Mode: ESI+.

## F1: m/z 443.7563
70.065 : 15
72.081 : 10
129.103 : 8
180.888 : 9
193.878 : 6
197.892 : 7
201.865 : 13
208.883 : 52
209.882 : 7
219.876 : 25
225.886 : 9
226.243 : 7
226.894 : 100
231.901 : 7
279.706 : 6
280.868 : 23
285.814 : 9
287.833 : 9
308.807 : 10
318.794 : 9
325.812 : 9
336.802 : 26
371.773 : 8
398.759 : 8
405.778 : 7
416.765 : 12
Reads as inorganic or metal-containing ion. Estimated probability 0.80. Elutes at 2.2 min.

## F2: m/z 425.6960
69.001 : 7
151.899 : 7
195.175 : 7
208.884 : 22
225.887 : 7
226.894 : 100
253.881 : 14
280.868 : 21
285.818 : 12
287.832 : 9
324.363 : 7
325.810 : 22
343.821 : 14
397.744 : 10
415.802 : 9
Reads as inorganic or metal-containing ion. Estimated probability 0.65. Elutes at 2.2 min.

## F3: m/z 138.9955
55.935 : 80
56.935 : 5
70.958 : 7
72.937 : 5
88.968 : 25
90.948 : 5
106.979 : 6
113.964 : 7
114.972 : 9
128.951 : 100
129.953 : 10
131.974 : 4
Reads as inorganic or metal-containing ion. Estimated probability 0.80. Elutes at 2.3 min.

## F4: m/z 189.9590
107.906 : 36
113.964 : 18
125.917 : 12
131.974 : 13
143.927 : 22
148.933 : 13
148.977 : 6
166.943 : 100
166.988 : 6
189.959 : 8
Reads as inorganic or metal-containing ion. Estimated probability 0.80. Elutes at 2.4 min.

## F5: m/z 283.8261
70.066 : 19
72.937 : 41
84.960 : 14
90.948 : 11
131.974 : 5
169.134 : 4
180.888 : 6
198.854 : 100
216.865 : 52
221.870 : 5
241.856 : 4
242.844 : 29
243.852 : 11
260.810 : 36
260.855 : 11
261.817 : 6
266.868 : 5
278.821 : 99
Reads as inorganic or metal-containing ion. Estimated probability 0.80. Elutes at 2.4 min.

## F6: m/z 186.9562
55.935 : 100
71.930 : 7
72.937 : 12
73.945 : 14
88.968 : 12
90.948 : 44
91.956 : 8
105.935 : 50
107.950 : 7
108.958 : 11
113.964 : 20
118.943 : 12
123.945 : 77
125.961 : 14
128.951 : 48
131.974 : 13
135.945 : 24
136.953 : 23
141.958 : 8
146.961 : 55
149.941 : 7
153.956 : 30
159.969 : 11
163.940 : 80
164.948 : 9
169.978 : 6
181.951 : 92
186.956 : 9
Reads as inorganic or metal-containing ion. Estimated probability 0.80. Elutes at 2.4 min.

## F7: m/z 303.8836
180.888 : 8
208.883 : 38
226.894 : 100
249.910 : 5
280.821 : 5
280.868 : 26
Reads as inorganic or metal-containing ion. Estimated probability 0.80. Elutes at 2.4 min.

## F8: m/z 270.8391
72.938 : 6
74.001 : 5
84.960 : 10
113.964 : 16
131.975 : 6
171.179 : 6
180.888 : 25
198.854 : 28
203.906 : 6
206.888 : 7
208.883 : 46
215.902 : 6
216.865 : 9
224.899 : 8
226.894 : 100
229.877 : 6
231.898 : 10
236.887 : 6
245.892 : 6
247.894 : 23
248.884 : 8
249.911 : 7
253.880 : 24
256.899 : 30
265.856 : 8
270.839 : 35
Reads as inorganic or metal-containing ion. Estimated probability 0.80. Elutes at 2.5 min.

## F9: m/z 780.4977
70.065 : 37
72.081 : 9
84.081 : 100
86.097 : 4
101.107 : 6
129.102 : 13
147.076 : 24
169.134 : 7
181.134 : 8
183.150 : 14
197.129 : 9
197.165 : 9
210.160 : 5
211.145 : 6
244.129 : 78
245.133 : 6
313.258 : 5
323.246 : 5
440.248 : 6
Low-mass fragments fit 147.076 C5H11N2O3+, 84.081 C5H10N+, 70.065 C4H8N+. Commonly read as 84.081 (lysine or pipecolate immonium), 70.065 (proline immonium), though other structures fit. Elutes at 2.6 min.

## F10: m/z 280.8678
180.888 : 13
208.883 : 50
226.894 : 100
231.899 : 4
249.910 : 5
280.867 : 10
Reads as inorganic or metal-containing ion. Estimated probability 0.80. Elutes at 2.6 min.

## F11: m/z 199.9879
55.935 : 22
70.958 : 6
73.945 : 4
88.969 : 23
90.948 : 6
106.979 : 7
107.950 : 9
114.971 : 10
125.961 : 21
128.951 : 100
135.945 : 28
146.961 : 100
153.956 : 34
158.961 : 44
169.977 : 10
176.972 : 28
Reads as inorganic or metal-containing ion. Estimated probability 0.80. Elutes at 2.6 min.

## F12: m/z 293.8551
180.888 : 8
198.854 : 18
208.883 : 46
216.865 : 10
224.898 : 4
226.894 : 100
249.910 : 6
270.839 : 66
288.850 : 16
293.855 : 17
Reads as inorganic or metal-containing ion. Estimated probability 0.80. Elutes at 2.6 min.

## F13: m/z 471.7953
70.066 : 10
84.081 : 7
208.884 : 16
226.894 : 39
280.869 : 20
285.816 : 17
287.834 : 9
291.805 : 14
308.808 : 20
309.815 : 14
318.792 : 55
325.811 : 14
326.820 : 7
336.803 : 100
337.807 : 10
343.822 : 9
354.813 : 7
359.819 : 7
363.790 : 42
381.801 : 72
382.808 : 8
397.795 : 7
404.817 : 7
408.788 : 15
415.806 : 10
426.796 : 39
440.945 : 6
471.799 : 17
Reads as inorganic or metal-containing ion. Estimated probability 0.80. Elutes at 2.6 min.

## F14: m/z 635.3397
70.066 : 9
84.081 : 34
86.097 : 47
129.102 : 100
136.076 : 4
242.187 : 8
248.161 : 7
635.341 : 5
Ion C30H47N6O9+, likely [M+H]+ of C30H46N6O9; structure open. Estimated probability 0.82. Elutes at 2.7 min.

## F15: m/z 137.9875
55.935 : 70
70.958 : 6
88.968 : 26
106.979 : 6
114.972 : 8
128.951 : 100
Reads as inorganic or metal-containing ion. Estimated probability 0.80. Elutes at 2.7 min.

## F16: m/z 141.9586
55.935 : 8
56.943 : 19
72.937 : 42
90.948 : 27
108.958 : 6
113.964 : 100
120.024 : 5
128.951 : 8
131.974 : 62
Reads as inorganic or metal-containing ion. Estimated probability 0.80. Elutes at 2.7 min.

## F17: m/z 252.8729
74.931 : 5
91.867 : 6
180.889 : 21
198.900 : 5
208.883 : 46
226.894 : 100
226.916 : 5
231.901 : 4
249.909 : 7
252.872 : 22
Reads as inorganic or metal-containing ion. Estimated probability 0.80. Elutes at 2.8 min.

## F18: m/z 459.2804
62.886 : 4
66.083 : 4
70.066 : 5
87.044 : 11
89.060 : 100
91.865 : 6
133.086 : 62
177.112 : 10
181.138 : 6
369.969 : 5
[M+H]+ of C20H42O11, probably decaethylene glycol, OCCOCCOCCOCCOCCOCCOCCOCCOCCOCCO. Class: Organooxygen compounds. Estimated probability 0.90. Elutes at 2.8 min.
Structure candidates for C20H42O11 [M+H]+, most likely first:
- decaethylene glycol, OCCOCCOCCOCCOCCOCCOCCOCCOCCOCCO: 0.90
- not listed: 0.10

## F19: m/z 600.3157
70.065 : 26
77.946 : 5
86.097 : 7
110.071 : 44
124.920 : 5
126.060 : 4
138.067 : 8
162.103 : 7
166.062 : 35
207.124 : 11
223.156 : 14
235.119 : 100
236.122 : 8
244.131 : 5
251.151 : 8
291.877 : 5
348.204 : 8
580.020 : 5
Low-mass fragments fit 138.067 C6H8N3O+, 110.071 C5H8N3+, 70.065 C4H8N+. Commonly read as 110.071 (histidine immonium), 70.065 (proline immonium), though other structures fit. Elutes at 2.8 min.

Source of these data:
Source given for the study: Bacteria
Mass spectrometer: Q Exactive
Study design: Cheese-associated bacterial cultures were grown under different levels of iron limitation, with and without added iron, and extracted with methanol to look for siderophores. Cultures of two isolates and a CCA medium series are compared across dilution levels of the medium.
Sample: strain: JB232
Dataset: Cheese culture extracts 20190516
Repository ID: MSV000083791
